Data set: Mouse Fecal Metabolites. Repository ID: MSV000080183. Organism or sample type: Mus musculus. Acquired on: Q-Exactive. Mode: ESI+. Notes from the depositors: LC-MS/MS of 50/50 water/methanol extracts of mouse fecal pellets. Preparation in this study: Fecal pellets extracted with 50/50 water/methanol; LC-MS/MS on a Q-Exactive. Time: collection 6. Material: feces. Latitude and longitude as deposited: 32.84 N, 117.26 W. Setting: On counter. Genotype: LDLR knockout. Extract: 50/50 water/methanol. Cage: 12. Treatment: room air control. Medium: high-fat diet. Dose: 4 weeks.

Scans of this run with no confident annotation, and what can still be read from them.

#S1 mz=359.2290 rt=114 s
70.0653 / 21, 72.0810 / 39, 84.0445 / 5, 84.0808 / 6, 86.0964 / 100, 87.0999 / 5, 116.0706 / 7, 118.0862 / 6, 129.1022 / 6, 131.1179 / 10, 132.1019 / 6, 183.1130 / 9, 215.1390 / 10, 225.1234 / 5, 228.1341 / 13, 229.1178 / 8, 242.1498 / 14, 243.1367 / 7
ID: [M+H]+ of C16H30N4O5; a weak lead is Ile-Gln-Val, CCC(C)C(N)C(=O)NC(CCC(N)=O)C(=O)NC(C(=O)O)C(C)C or something close to it. Class: Carboxylic acids and derivatives.
Peak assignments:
m/z 70.0653 C4H8N+
m/z 72.0810 C4H10N+
m/z 84.0445 C4H6NO+
m/z 84.0808 C5H10N+
m/z 86.0964 C5H12N+
m/z 116.0706 C5H10NO2+
m/z 118.0862 C5H12NO2+
m/z 129.1022 C6H13N2O+
m/z 131.1179 C6H15N2O+
m/z 132.1019 C6H14NO2+
m/z 183.1130 C9H15N2O2+
m/z 215.1390 C10H19N2O3+
m/z 225.1234 C11H17N2O3+
m/z 228.1341 C10H18N3O3+
m/z 229.1178 C10H17N2O4+
m/z 242.1498 C11H20N3O3+
Chance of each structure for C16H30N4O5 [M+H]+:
Ile-Gln-Val, CCC(C)C(N)C(=O)NC(CCC(N)=O)C(=O)NC(C(=O)O)C(C)C, p=38%
Leu-Gln-Val, CC(C)CC(N)C(=O)NC(CCC(N)=O)C(=O)NC(C(=O)O)C(C)C, p=11%
other, p=51%

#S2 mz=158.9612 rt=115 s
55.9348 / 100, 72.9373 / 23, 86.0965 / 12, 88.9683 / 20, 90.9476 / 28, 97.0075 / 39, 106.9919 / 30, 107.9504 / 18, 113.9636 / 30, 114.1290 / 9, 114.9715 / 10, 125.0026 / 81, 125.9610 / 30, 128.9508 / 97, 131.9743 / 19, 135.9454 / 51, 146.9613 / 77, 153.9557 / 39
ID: Reads as inorganic or metal-containing ion.

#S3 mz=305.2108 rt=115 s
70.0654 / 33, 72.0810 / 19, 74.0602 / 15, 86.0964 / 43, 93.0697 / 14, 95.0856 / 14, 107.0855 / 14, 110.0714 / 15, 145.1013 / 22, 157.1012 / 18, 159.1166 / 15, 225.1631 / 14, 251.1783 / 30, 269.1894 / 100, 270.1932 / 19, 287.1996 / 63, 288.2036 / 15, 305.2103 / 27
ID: Mass differences fit H2O to 287.1996, 2 H2O to 269.1894, 3 H2O to 251.1783. By mass alone: 159.1166 C12H15+, 157.1012 C12H13+, 145.1013 C11H13+, 107.0855 C8H11+, 95.0856 C7H11+, 93.0697 C7H9+, 86.0964 C5H12N+, 74.0602 C3H8NO+, 72.0810 C4H10N+, 70.0654 C4H8N+. Possible markers: 86.0964 (leucine or isoleucine immonium), 70.0654 (proline immonium).

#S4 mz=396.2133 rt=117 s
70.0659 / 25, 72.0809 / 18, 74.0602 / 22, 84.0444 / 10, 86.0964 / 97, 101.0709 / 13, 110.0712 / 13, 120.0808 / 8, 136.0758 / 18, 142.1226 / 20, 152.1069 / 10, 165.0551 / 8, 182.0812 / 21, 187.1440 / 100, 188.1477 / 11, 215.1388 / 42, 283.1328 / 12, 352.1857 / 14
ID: C19H30N3O6+; most likely C19H29N3O6 as [M+H]+. No structure assigned. Class: Polypeptides.
Peak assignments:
m/z 70.0659 C4H8N+
m/z 72.0809 C4H10N+
m/z 74.0602 C3H8NO+
m/z 84.0444 C4H6NO+
m/z 86.0964 C5H12N+
m/z 101.0709 C4H9N2O+
m/z 110.0712 C5H8N3+
m/z 120.0808 C8H10N+
m/z 136.0758 C8H10NO+
m/z 142.1226 C8H16NO+
m/z 152.1069 C9H14NO+
m/z 165.0551 C9H9O3+
m/z 182.0812 C9H12NO3+
m/z 187.1440 C9H19N2O2+
m/z 215.1388 C10H19N2O3+
m/z 283.1328 C18H19O3+
m/z 352.1857 C17H26N3O5+ (loss of C2H4O)
Chance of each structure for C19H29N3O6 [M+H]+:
Thr-Leu-Tyr, CC(C)CC(NC(=O)C(N)C(C)O)C(=O)NC(Cc1ccc(O)cc1)C(=O)O, p=27%
Thr-Ile-Tyr, CCC(C)C(NC(=O)C(N)C(C)O)C(=O)NC(Cc1ccc(O)cc1)C(=O)O, p=11%
other, p=62%

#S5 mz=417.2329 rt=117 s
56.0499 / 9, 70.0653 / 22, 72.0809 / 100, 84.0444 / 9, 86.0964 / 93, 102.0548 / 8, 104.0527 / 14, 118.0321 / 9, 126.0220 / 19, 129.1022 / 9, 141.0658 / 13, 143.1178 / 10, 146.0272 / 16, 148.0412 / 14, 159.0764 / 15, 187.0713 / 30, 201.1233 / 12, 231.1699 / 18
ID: C18H33N4O7+; most likely C18H32N4O7 as [M+H]+. No structure assigned. This scan alone may not settle the call.
Peak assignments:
m/z 56.0499 C3H6N+
m/z 70.0653 C4H8N+
m/z 72.0809 C4H10N+
m/z 84.0444 C4H6NO+
m/z 86.0964 C5H12N+
m/z 102.0548 C4H8NO2+
m/z 129.1022 C6H13N2O+
m/z 141.0658 C6H9N2O2+
m/z 143.1178 C7H15N2O+
m/z 159.0764 C6H11N2O3+
m/z 187.0713 C7H11N2O4+
m/z 201.1233 C9H17N2O3+
m/z 231.1699 C11H23N2O3+

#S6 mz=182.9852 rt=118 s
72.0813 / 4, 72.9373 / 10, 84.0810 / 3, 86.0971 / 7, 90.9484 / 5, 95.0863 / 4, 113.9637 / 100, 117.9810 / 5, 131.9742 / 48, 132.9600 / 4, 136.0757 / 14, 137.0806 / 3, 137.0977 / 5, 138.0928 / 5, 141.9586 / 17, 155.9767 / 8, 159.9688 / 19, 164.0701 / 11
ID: Reads as inorganic or metal-containing ion.

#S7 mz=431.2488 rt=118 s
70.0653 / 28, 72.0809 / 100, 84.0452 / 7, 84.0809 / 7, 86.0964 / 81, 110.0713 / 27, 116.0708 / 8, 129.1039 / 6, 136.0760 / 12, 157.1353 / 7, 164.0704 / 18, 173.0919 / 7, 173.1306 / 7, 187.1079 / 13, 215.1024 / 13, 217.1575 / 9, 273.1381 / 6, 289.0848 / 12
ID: [M+H]+ of C19H34N4O7; a weak lead is CCC(C)C(N)C(=O)NC(C)C(=O)NC(C(=O)NC(CCC(=O)O)C(=O)O)C(C)C or something close to it.
Peak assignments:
m/z 70.0653 C4H8N+
m/z 72.0809 C4H10N+
m/z 84.0452 C4H6NO+
m/z 84.0809 C5H10N+
m/z 86.0964 C5H12N+
m/z 110.0713 C5H8N3+
m/z 116.0708 C5H10NO2+
m/z 136.0760 C8H10NO+
m/z 164.0704 C9H10NO2+
m/z 173.0919 C7H13N2O3+
m/z 187.1079 C8H15N2O3+
m/z 215.1024 C9H15N2O4+
m/z 217.1575 C15H21O+

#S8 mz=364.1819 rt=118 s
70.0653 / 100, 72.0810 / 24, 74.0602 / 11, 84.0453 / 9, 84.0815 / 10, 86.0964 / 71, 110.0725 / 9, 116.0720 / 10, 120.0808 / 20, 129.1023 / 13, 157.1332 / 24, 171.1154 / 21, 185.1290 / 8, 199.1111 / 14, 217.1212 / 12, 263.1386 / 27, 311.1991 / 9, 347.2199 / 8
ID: Tentative composition C16H27N3NaO5+. This ion alone may not settle the call.
Peak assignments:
m/z 70.0653 C4H8N+
m/z 72.0810 C4H10N+
m/z 74.0602 C3H8NO+
m/z 84.0453 C4H6NO+
m/z 84.0815 C5H10N+
m/z 86.0964 C5H12N+
m/z 120.0808 C8H10N+
m/z 129.1023 C6H13N2O+
m/z 157.1332 C8H17N2O+
m/z 199.1111 C14H15O+
m/z 263.1386 C14H19N2O3+

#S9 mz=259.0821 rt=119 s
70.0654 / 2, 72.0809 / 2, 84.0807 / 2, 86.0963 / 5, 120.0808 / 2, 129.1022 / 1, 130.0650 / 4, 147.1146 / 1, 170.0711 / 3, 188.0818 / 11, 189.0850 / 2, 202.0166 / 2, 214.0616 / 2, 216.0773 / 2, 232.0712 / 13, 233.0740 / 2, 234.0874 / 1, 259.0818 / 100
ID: C12H11N4O3+; most likely C12H10N4O3 as [M+H]+. No structure assigned. Class: Pteridines and derivatives.
Peak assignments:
m/z 130.0650 C9H8N+
m/z 170.0711 C10H8N3+ (loss of C2H3NO3)
m/z 188.0818 C10H10N3O+ (loss of C2HNO2)
m/z 214.0616 C11H8N3O2+ (loss of CH3NO)
m/z 216.0773 C11H10N3O2+ (loss of HNCO)
m/z 232.0712 C11H10N3O3+ (loss of HCN)
m/z 259.0818 C12H11N4O3+ (precursor)
Chance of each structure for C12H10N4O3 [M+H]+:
11-hydroxylumichrome, Cc1cc2nc3[nH]c(=O)[nH]c(=O)c3nc2cc1CO, p=17%
8-methoxy-7-methyl-1H-benzo[g]pteridine-2,4-dione, COc1cc2nc3[nH]c(=O)[nH]c(=O)c3nc2cc1C, p=4%
8-(hydroxymethyl)-7-methyl-1H-benzo[g]pteridine-2,4-dione, Cc1cc2nc3c(=O)[nH]c(=O)nc-3[nH]c2cc1CO (in silico), p=3%
other, p=76%

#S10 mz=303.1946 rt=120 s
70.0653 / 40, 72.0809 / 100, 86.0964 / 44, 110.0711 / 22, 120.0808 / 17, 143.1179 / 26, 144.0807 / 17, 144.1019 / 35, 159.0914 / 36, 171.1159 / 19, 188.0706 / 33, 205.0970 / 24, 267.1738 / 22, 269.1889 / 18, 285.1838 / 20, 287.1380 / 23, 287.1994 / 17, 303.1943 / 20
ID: Mass differences fit H2O to 285.1838, 2 H2O to 267.1738. By mass alone: 86.0964 C5H12N+, 72.0809 C4H10N+, 70.0653 C4H8N+. Possible markers: 86.0964 (leucine or isoleucine immonium), 70.0653 (proline immonium).

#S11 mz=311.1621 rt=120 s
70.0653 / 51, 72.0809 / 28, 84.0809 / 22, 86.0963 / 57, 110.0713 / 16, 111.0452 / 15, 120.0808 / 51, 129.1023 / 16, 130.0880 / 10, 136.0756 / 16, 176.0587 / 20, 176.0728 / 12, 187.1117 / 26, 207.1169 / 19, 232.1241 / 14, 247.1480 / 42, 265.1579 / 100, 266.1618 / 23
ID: Mass differences fit CH2O2 to 265.1579, CH2O2 + H2O to 247.1480. By mass alone: 120.0808 C8H10N+, 111.0452 C6H7O2+, 86.0963 C5H12N+, 84.0809 C5H10N+, 72.0809 C4H10N+, 70.0653 C4H8N+. Possible markers: 120.0808 (phenylalanine immonium), 86.0963 (leucine or isoleucine immonium), 84.0809 (lysine or pipecolate immonium).

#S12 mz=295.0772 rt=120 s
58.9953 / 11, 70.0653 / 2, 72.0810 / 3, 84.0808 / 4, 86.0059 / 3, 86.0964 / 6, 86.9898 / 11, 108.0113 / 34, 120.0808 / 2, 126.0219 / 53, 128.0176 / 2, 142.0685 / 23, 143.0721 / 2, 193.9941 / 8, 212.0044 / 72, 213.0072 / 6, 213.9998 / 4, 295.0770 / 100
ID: C10H19N2O4S2+; most likely C10H18N2O4S2 as [M+H]+. No structure assigned. Class: Carboxylic acids and derivatives.
Peak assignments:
m/z 58.9953 C2H3S+
m/z 72.0810 C4H10N+
m/z 84.0808 C5H10N+
m/z 86.0059 C3H4NS+
m/z 86.0964 C5H12N+
m/z 86.9898 C3H3OS+
m/z 108.0113 C2H6NO2S+
m/z 126.0219 C2H8NO3S+
m/z 142.0685 C7H12NS+
m/z 193.9941 C5H8NO3S2+
m/z 212.0044 C5H10NO4S2+ (loss of C5H9N)
m/z 213.9998 C8H8NO2S2+ (loss of C2H11NO2)
m/z 295.0770 C10H19N2O4S2+ (precursor)
Chance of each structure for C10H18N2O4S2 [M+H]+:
CCC(C)C1=NC(C(=O)NCCS(=O)(=O)O)CS1, p=48%
other, p=52%

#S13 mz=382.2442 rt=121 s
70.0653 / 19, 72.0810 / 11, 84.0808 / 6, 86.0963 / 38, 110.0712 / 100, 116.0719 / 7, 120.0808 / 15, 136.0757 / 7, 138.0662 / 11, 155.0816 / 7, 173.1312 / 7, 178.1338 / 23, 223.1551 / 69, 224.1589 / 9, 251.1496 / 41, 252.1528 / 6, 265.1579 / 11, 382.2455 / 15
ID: [M+H]+ of C18H31N5O4; a weak lead is CCC(C)C(NC(=O)C(Cc1cnc[nH]1)NC(=O)C(N)CC(C)C)C(=O)O or something close to it. Class: Polypeptides.
Peak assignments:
m/z 70.0653 C4H8N+
m/z 72.0810 C4H10N+
m/z 84.0808 C5H10N+
m/z 86.0963 C5H12N+
m/z 110.0712 C5H8N3+
m/z 120.0808 C8H10N+
m/z 136.0757 C8H10NO+
m/z 138.0662 C6H8N3O+
m/z 155.0816 C7H11N2O2+
m/z 173.1312 C13H17+
m/z 178.1338 C10H16N3+
m/z 223.1551 C11H19N4O+
m/z 251.1496 C12H19N4O2+
m/z 265.1579 C17H19N3+•
m/z 382.2455 C18H32N5O4+ (precursor)

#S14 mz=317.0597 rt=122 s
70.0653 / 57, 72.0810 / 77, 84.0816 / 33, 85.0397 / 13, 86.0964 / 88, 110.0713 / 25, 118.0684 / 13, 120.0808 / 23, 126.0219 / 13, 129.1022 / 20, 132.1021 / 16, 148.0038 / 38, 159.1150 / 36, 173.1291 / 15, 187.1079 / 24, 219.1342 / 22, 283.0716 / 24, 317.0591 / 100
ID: C10H18N2NaO4S2+; most likely C10H18N2O4S2 as [M+Na]+. No structure assigned. This ion alone may not settle the call.
Peak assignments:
m/z 70.0653 C4H8N+
m/z 72.0810 C4H10N+
m/z 84.0816 C5H10N+
m/z 85.0397 C3H5N2O+
m/z 86.0964 C5H12N+
m/z 118.0684 C5H12NS+
m/z 120.0808 C8H10N+
m/z 126.0219 C2H8NO3S+
m/z 129.1022 C6H13N2O+
m/z 132.1021 C6H14NO2+
m/z 173.1291 C8H17N2O2+
m/z 187.1079 C8H15N2O3+
m/z 283.0716 C10H16N2NaO4S+ (loss of H2S)
m/z 317.0591 C10H18N2NaO4S2+ (precursor)

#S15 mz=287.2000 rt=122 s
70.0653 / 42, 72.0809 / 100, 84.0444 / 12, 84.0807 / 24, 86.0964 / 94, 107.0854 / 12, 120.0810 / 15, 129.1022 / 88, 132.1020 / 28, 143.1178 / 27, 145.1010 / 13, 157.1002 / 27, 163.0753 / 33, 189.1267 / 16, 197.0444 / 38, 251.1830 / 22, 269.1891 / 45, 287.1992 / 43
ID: Mass differences fit H2O to 269.1891. By mass alone: 145.1010 C11H13+, 107.0854 C8H11+, 86.0964 C5H12N+, 84.0807 C5H10N+, 84.0444 C4H6NO+, 72.0809 C4H10N+, 70.0653 C4H8N+. Possible markers: 86.0964 (leucine or isoleucine immonium), 84.0807 (lysine or pipecolate immonium), 70.0653 (proline immonium).
